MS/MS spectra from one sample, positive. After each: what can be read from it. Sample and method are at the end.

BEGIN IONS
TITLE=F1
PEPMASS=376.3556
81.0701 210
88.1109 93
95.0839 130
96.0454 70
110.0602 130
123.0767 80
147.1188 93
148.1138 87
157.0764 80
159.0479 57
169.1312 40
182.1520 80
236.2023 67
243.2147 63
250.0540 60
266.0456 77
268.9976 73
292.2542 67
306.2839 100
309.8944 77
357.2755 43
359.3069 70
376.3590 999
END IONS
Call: Low-mass fragments fit 157.0764 C10H9N2+, 110.0602 C6H8NO+, 81.0701 C6H9+. No confident formula. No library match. RT 472 s.

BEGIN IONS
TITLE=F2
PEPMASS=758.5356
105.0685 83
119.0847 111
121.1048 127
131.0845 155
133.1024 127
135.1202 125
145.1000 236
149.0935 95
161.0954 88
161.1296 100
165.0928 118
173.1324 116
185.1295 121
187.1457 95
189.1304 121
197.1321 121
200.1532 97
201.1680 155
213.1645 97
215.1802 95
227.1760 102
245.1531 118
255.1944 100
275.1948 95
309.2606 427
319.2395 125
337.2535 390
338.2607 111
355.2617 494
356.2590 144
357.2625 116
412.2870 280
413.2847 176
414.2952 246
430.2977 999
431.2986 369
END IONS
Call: Low-mass fragments fit 173.1324 C13H17+. No confident formula. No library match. RT 483 s.

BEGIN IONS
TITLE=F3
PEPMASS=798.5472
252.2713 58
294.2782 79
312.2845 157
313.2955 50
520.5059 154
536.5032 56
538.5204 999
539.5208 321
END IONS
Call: Likely the lipid PI-Cer 34:0;O3 (C40H80NO12P, [M+H]+). RT 460 s.
Fragment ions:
294.2782 C19H36NO+
536.5032 C34H66NO3+
538.5204 C34H68NO3+

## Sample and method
Sample origin: Homo sapiens
Mass spectrometer: maXis
Method: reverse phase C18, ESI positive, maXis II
Clinical group: healthy
Material: feces
Extract: methanol-water (1:1)
Title: twin study
